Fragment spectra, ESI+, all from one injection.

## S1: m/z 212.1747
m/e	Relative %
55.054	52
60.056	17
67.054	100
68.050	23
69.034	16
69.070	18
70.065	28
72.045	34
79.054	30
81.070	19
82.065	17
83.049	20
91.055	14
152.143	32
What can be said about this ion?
Likely formula C11H21N3O ([M+H]+, ion C11H22N3O+). (p = 0.79). RT = 6.2 min.
Possible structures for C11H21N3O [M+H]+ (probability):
6-epi-monanchorin, CCCCCC1OC2CCC1NC(=N)N2: 0.26
5-pentyl-9-oxa-2,4-diazabicyclo[4.2.1]non-2-en-3-amine, CCCCCC1N=C(N)NC2CCC1O2: 0.09
other: 0.65
Peak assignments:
55.054 C4H7+ (loss of C7H15N3O)
67.054 C5H7+ (loss of C6H15N3O)
68.050 C4H6N+ (loss of C7H16N2O)
69.034 C4H5O+ (loss of C7H17N3)
69.070 C5H9+ (loss of C6H13N3O)
70.065 C4H8N+ (loss of C7H14N2O)
72.045 C3H6NO+ (loss of C8H16N2)
79.054 C6H7+ (loss of C5H15N3O)
81.070 C6H9+ (loss of C5H13N3O)
82.065 C5H8N+ (loss of C6H14N2O)
83.049 C5H7O+ (loss of C6H15N3)
91.055 C7H7+ (loss of C4H15N3O)
152.143 C10H18N+ (loss of CH4N2O)

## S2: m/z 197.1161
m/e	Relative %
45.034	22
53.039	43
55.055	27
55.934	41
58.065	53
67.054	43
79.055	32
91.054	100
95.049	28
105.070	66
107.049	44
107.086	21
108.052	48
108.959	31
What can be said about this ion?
Likely formula C11H16O3 ([M+H]+, ion C11H17O3+). (p = 0.88). RT = 6.3 min.
Possible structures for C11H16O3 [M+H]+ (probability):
Loliolide, CC1(C)CC(O)CC2(C)OC(=O)C=C12: 0.14
other: 0.86
Peak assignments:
45.034 C2H5O+ (loss of C9H12O2)
53.039 C4H5+ (loss of C7H12O3)
55.055 C4H7+ (loss of C7H10O3)
67.054 C5H7+ (loss of C6H10O3)
79.055 C6H7+ (loss of C5H10O3)
91.054 C7H7+ (loss of C4H10O3)
95.049 C6H7O+ (loss of C5H10O2)
105.070 C8H9+ (loss of C3H8O3)
107.049 C7H7O+ (loss of C4H10O2)
107.086 C8H11+ (loss of C3H6O3)

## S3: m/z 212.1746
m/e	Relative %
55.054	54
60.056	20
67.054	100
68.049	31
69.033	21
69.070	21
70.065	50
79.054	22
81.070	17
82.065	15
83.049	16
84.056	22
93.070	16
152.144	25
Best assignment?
[M+H]+ of C11H21N3O; a weak lead is 6-epi-monanchorin, CCCCCC1OC2CCC1NC(=N)N2 or something close to it. (p = 0.50). RT = 6.4 min.
Possible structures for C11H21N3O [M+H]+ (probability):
6-epi-monanchorin, CCCCCC1OC2CCC1NC(=N)N2: 0.26
5-pentyl-9-oxa-2,4-diazabicyclo[4.2.1]non-2-en-3-amine, CCCCCC1N=C(N)NC2CCC1O2: 0.09
other: 0.65
Peak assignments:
55.054 C4H7+ (loss of C7H15N3O)
67.054 C5H7+ (loss of C6H15N3O)
68.049 C4H6N+ (loss of C7H16N2O)
69.033 C4H5O+ (loss of C7H17N3)
69.070 C5H9+ (loss of C6H13N3O)
70.065 C4H8N+ (loss of C7H14N2O)
79.054 C6H7+ (loss of C5H15N3O)
81.070 C6H9+ (loss of C5H13N3O)
82.065 C5H8N+ (loss of C6H14N2O)
83.049 C5H7O+ (loss of C6H15N3)
84.056 C3H6N3+ (loss of C8H16O)
93.070 C7H9+ (loss of C4H13N3O)
152.144 C10H18N+ (loss of CH4N2O)

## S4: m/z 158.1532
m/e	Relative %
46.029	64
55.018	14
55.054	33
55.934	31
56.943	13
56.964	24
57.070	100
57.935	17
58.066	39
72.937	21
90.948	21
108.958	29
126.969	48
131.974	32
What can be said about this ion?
Likely formula C9H19NO ([M+H]+, ion C9H20NO+). RT = 8.2 min

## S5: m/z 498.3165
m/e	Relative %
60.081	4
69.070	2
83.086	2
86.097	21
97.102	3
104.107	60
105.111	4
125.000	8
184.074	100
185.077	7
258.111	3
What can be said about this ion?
Tentatively the lipid LPC 15:0;O (C23H48NO8P, [M+H]+). (p = 0.87). RT = 8.6 min.
Peak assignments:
60.081 C3H10N+
86.097 C5H12N+
104.107 C5H14NO+
125.000 C2H6O4P+
184.074 C5H15NO4P+

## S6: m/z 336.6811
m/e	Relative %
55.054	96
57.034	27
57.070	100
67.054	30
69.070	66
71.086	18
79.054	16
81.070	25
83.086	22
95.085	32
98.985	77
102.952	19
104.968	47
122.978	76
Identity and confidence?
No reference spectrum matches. No confident formula. By mass alone: 95.085 C7H11+, 83.086 C6H11+, 81.070 C6H9+, 79.054 C6H7+, 71.086 C5H11+, 69.070 C5H9+, 67.054 C5H7+, 57.070 C4H9+, 57.034 C3H5O+, 55.054 C4H7+. RT = 8.6 min

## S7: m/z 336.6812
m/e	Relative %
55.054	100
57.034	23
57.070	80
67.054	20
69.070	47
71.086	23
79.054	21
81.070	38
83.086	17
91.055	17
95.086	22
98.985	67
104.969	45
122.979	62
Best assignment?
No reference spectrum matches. No confident formula. By mass alone: 95.086 C7H11+, 91.055 C7H7+, 83.086 C6H11+, 81.070 C6H9+, 79.054 C6H7+, 71.086 C5H11+, 69.070 C5H9+, 67.054 C5H7+, 57.070 C4H9+, 57.034 C3H5O+, 55.054 C4H7+. RT = 8.7 min

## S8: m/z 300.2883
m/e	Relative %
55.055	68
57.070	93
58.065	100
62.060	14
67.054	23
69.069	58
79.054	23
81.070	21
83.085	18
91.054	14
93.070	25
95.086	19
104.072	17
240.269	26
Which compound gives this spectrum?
Likely formula C18H37NO2 ([M+H]+, ion C18H38NO2+). (p = 0.84). RT = 9.2 min.
Peak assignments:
55.055 C4H7+
57.070 C4H9+
58.065 C3H8N+
62.060 C2H8NO+
67.054 C5H7+
69.069 C5H9+
79.054 C6H7+
81.070 C6H9+
83.085 C6H11+
91.054 C7H7+
93.070 C7H9+
95.086 C7H11+
104.072 C4H10NO2+ (loss of C14H28)
240.269 C16H34N+ (loss of C2H4O2)

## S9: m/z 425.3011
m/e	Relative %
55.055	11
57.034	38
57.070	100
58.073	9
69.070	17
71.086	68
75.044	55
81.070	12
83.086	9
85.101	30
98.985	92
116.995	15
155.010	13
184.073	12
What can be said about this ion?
Tentatively the lipid LPA O-18:0 (C21H45O6P, [M+H]+). (p = 0.51). RT = 9.5 min.
Peak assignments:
55.055 C4H7+
57.034 C3H5O+
57.070 C4H9+
69.070 C5H9+
71.086 C5H11+
75.044 C3H7O2+
81.070 C6H9+
83.086 C6H11+
85.101 C6H13+
98.985 H4O4P+
155.010 C3H8O5P+

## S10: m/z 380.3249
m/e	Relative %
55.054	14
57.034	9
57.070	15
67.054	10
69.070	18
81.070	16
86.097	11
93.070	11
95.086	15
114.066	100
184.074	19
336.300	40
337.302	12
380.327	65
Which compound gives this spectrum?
Likely formula C22H41N3O2 ([M+H]+, ion C22H42N3O2+). This scan alone may not settle the call. (p = 0.75). RT = 9.6 min.
Peak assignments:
55.054 C4H7+
57.034 C3H5O+
57.070 C4H9+
67.054 C5H7+
69.070 C5H9+
81.070 C6H9+
86.097 C5H12N+
93.070 C7H9+
95.086 C7H11+
114.066 C4H8N3O+
336.300 C20H38N3O+ (loss of C2H4O)
380.327 C22H42N3O2+ (precursor)

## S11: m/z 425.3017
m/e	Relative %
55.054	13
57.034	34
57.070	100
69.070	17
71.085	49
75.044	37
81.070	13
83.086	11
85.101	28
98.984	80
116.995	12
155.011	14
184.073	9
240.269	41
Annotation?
Probably LPA O-18:0, C21H45O6P, as [M+H]+. (p = 0.75). RT = 9.6 min.
Peak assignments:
55.054 C4H7+
57.034 C3H5O+
57.070 C4H9+
69.070 C5H9+
71.085 C5H11+
75.044 C3H7O2+
81.070 C6H9+
83.086 C6H11+
85.101 C6H13+
98.984 H4O4P+
155.011 C3H8O5P+

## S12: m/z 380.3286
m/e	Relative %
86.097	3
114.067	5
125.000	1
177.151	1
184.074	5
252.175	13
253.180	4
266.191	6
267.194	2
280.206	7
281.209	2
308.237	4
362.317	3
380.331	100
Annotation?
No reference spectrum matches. Formula candidates: C27H42N+ (score 0.75, explains 57%). Assuming C27H42N+: peaks explained: 308.237 C22H30N+, 280.206 C20H26N+, 266.191 C19H24N+, 252.175 C18H22N+, 86.097 C5H12N+. RT = 9.6 min

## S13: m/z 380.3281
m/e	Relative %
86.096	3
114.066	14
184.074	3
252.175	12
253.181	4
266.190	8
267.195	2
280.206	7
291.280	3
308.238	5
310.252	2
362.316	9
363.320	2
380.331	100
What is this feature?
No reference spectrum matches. No confident formula. By mass alone: 114.066 C4H8N3O+, 86.096 C5H12N+. RT = 9.7 min

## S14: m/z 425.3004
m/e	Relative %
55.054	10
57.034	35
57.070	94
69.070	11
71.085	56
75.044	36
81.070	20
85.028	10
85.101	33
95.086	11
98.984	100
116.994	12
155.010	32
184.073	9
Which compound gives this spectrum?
Probably LPA O-18:0, C21H45O6P, as [M+H]+. (p = 0.75). RT = 9.7 min.
Peak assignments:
55.054 C4H7+
57.034 C3H5O+
57.070 C4H9+
69.070 C5H9+
71.085 C5H11+
75.044 C3H7O2+
81.070 C6H9+
85.028 C4H5O2+
85.101 C6H13+
95.086 C7H11+
98.984 H4O4P+
155.010 C3H8O5P+

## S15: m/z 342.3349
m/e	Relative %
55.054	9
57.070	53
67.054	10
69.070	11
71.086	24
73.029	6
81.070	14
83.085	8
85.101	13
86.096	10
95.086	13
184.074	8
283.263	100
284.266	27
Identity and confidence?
[M]+ of C21H44NO2; a weak lead is hexadecanoylcholine, CCCCCCCCCCCCCCCC(=O)OCC[N+](C)(C)C or something close to it. Class: Organonitrogen compounds. (p = 0.67). RT = 9.8 min.
Possible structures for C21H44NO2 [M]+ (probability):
hexadecanoylcholine, CCCCCCCCCCCCCCCC(=O)OCC[N+](C)(C)C: 0.67
other: 0.33
Peak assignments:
55.054 C4H7+
57.070 C4H9+
67.054 C5H7+
69.070 C5H9+
71.086 C5H11+
73.029 C3H5O2+
81.070 C6H9+
83.085 C6H11+
85.101 C6H13+
86.096 C5H12N+
95.086 C7H11+
283.263 C18H35O2+ (loss of C3H9N)

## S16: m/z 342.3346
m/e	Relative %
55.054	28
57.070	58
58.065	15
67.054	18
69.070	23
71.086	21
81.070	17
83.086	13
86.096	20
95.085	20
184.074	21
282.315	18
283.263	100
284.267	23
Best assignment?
Tentative composition C21H44NO2+. (p = 0.83). RT = 9.8 min.
Possible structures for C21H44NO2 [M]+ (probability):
hexadecanoylcholine, CCCCCCCCCCCCCCCC(=O)OCC[N+](C)(C)C: 0.30
other: 0.70
Peak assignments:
55.054 C4H7+
57.070 C4H9+
58.065 C3H8N+
67.054 C5H7+
69.070 C5H9+
71.086 C5H11+
81.070 C6H9+
83.086 C6H11+
86.096 C5H12N+
95.085 C7H11+
282.315 C19H40N+ (loss of C2H4O2)
283.263 C18H35O2+ (loss of C3H9N)

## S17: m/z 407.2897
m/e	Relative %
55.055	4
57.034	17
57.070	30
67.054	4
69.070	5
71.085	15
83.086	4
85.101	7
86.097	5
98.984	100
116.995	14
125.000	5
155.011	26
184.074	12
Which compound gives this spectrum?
Likely formula C21H43O5P ([M+H]+, ion C21H44O5P+). (p = 0.88). RT = 9.9 min.
Possible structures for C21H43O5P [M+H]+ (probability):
CCCCCCCCCCCCCCCCCCOCC1COP(=O)(O)O1: 0.25
CCCCCCCCCCCCCCCCCCOP1(=O)OCC(CO)O1 (in silico): 0.05
other: 0.70
Peak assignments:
57.034 C3H5O+
57.070 C4H9+
69.070 C5H9+
71.085 C5H11+
85.101 C6H13+
98.984 H4O4P+
125.000 C2H6O4P+
155.011 C3H8O5P+

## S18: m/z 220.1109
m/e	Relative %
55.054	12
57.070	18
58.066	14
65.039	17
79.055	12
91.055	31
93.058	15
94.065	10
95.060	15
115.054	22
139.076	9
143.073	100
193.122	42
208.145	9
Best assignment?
[M+H]+ of C16H13N; best candidate, uncertain: N-Phenyl-1-naphthylamine, c1ccc(Nc2cccc3ccccc23)cc1. (p = 0.58). RT = 10.2 min.
Possible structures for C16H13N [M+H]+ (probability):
N-Phenyl-1-naphthylamine, c1ccc(Nc2cccc3ccccc23)cc1: 0.58
N-Phenyl-2-naphthylamine, c1ccc(Nc2ccc3ccccc3c2)cc1: 0.37
other: 0.05
Peak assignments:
55.054 C4H7+ (loss of C12H7N)
65.039 C5H5+ (loss of C11H9N)
79.055 C6H7+ (loss of C10H7N)
91.055 C7H7+ (loss of C9H7N)
93.058 C6H7N+•
94.065 C6H8N+ (loss of C10H6)
115.054 C9H7+ (loss of C7H7N)
143.073 C10H9N+•

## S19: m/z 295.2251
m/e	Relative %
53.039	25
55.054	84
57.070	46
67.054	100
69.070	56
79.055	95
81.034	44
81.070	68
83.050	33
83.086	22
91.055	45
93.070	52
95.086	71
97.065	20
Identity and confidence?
Likely formula C18H30O3 ([M+H]+, ion C18H31O3+). (p = 0.72). RT = 10.2 min.
Peak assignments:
53.039 C4H5+
55.054 C4H7+
57.070 C4H9+
67.054 C5H7+
69.070 C5H9+
79.055 C6H7+
81.034 C5H5O+
81.070 C6H9+
83.050 C5H7O+
83.086 C6H11+
91.055 C7H7+
93.070 C7H9+
95.086 C7H11+
97.065 C6H9O+ (loss of C12H22O2)

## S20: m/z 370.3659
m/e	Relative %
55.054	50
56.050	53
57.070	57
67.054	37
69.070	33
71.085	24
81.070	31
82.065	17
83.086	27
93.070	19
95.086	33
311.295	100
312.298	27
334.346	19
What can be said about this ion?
Tentatively the lipid SPB 23:1;O2 (C23H47NO2, [M+H]+). (p = 0.52). RT = 10.4 min.
Peak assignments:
55.054 C4H7+
56.050 C3H6N+
57.070 C4H9+
67.054 C5H7+
69.070 C5H9+
71.085 C5H11+
81.070 C6H9+
82.065 C5H8N+
83.086 C6H11+
93.070 C7H9+
95.086 C7H11+
311.295 C20H39O2+ (loss of C3H9N)
334.346 C23H44N+ (loss of 2 H2O)

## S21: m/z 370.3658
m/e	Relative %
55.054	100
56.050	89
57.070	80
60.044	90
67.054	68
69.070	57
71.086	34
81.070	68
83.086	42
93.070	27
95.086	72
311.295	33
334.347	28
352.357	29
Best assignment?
Tentatively the lipid SPB 23:1;O2 (C23H47NO2, [M+H]+). (p = 0.52). RT = 10.4 min.
Peak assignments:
55.054 C4H7+
56.050 C3H6N+
57.070 C4H9+
60.044 C2H6NO+
67.054 C5H7+
69.070 C5H9+
71.086 C5H11+
81.070 C6H9+
83.086 C6H11+
93.070 C7H9+
95.086 C7H11+
311.295 C20H39O2+ (loss of C3H9N)
334.347 C23H44N+ (loss of 2 H2O)
352.357 C23H46NO+ (loss of H2O)

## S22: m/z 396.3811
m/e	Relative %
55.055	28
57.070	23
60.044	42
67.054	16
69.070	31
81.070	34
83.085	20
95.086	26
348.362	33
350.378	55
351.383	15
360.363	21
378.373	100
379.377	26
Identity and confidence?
Tentatively the lipid SPB 25:2;O2 (C25H49NO2, [M+H]+). (p = 0.52). RT = 10.5 min.
Peak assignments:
55.055 C4H7+
57.070 C4H9+
60.044 C2H6NO+
67.054 C5H7+
69.070 C5H9+
81.070 C6H9+
83.085 C6H11+
95.086 C7H11+
348.362 C24H46N+ (loss of CH4O2)
350.378 C24H48N+ (loss of CH2O2)
360.363 C25H46N+ (loss of 2 H2O)
378.373 C25H48NO+ (loss of H2O)

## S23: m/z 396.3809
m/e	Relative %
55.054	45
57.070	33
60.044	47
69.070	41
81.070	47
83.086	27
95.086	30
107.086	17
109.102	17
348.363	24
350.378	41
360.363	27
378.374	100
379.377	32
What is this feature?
Tentatively the lipid SPB 25:2;O2 (C25H49NO2, [M+H]+). (p = 0.52). RT = 10.5 min.
Peak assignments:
55.054 C4H7+
57.070 C4H9+
60.044 C2H6NO+
69.070 C5H9+
81.070 C6H9+
83.086 C6H11+
95.086 C7H11+
107.086 C8H11+
109.102 C8H13+
348.363 C24H46N+ (loss of CH4O2)
350.378 C24H48N+ (loss of CH2O2)
360.363 C25H46N+ (loss of 2 H2O)
378.374 C25H48NO+ (loss of H2O)

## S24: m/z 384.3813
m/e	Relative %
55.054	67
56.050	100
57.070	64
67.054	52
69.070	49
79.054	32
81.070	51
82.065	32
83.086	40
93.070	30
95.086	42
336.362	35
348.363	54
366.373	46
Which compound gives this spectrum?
Probably SPB 24:1;O2, C24H49NO2, as [M+H]+. (p = 0.77). RT = 10.5 min.
Peak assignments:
55.054 C4H7+
56.050 C3H6N+
57.070 C4H9+
67.054 C5H7+
69.070 C5H9+
79.054 C6H7+
81.070 C6H9+
82.065 C5H8N+
83.086 C6H11+
93.070 C7H9+
95.086 C7H11+
336.362 C23H46N+ (loss of CH4O2)
348.363 C24H46N+ (loss of 2 H2O)
366.373 C24H48NO+ (loss of H2O)

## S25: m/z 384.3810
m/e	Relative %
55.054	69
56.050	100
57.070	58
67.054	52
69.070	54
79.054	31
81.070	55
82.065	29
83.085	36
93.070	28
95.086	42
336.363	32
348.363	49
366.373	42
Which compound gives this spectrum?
Probably SPB 24:1;O2, C24H49NO2, as [M+H]+. (p = 0.77). RT = 10.6 min.
Peak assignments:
55.054 C4H7+
56.050 C3H6N+
57.070 C4H9+
67.054 C5H7+
69.070 C5H9+
79.054 C6H7+
81.070 C6H9+
82.065 C5H8N+
83.085 C6H11+
93.070 C7H9+
95.086 C7H11+
336.363 C23H46N+ (loss of CH4O2)
348.363 C24H46N+ (loss of 2 H2O)
366.373 C24H48NO+ (loss of H2O)

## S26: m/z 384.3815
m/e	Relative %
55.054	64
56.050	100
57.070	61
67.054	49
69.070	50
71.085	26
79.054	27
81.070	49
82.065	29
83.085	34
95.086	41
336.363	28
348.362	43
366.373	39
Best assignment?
Probably SPB 24:1;O2, C24H49NO2, as [M+H]+. (p = 0.77). RT = 10.6 min.
Peak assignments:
55.054 C4H7+
56.050 C3H6N+
57.070 C4H9+
67.054 C5H7+
69.070 C5H9+
71.085 C5H11+
79.054 C6H7+
81.070 C6H9+
82.065 C5H8N+
83.085 C6H11+
95.086 C7H11+
336.363 C23H46N+ (loss of CH4O2)
348.362 C24H46N+ (loss of 2 H2O)
366.373 C24H48NO+ (loss of H2O)

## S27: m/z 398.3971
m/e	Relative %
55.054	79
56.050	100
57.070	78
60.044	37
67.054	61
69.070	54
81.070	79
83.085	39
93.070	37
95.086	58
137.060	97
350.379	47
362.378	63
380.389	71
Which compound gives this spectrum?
Tentatively the lipid SPB 25:1;O2 (C25H51NO2, [M+H]+). (p = 0.76). RT = 10.8 min.
Peak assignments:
55.054 C4H7+
56.050 C3H6N+
57.070 C4H9+
60.044 C2H6NO+
67.054 C5H7+
69.070 C5H9+
81.070 C6H9+
83.085 C6H11+
93.070 C7H9+
95.086 C7H11+
350.379 C24H48N+ (loss of CH4O2)
362.378 C25H48N+ (loss of 2 H2O)
380.389 C25H50NO+ (loss of H2O)

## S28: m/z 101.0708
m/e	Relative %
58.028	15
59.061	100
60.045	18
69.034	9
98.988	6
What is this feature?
Likely formula C4H8N2O ([M+H]+, ion C4H9N2O+). This scan alone may not settle the call. (p = 0.74). RT = 11.6 min.
Possible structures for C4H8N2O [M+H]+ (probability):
N-(1-aminoethylidene)acetamide, CC(=O)N=C(C)N: 0.16
N-(methyliminomethyl)acetamide, CN=CNC(C)=O: 0.04
other: 0.80
Peak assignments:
58.028 C2H4NO+ (loss of C2H5N)
59.061 C2H7N2+ (loss of C2H2O)
60.045 C2H6NO+ (loss of C2H3N)

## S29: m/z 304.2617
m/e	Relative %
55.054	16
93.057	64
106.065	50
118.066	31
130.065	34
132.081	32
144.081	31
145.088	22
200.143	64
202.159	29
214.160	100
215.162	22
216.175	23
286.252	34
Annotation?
Tentative composition C20H34NO+. (p = 0.54). RT = 11.7 min.
Peak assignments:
55.054 C4H7+
93.057 C6H7N+•
106.065 C7H8N+ (loss of C13H26O)
118.066 C8H8N+ (loss of C12H26O)
130.065 C9H8N+ (loss of C11H26O)
132.081 C9H10N+ (loss of C11H24O)
144.081 C10H10N+ (loss of C10H24O)
145.088 C10H11N+•
202.159 C14H20N+ (loss of C6H14O)
216.175 C15H22N+ (loss of C5H12O)
286.252 C20H32N+ (loss of H2O)

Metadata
Organism or sample type: Scopalina hapalia
Study design: Crude dichloromethane-methanol extracts of the marine sponge Scopalina hapalia were analysed by LC-MS/MS for molecular networking and compound isolation. The runs are fractions or extracts of one sponge specimen.
Method: UHPLC-HRMS/MS positive mode
Extract: dichloromethane-methanol (1:1) crude extract
Material: marine sponge
Study: Scopalina crude extracts
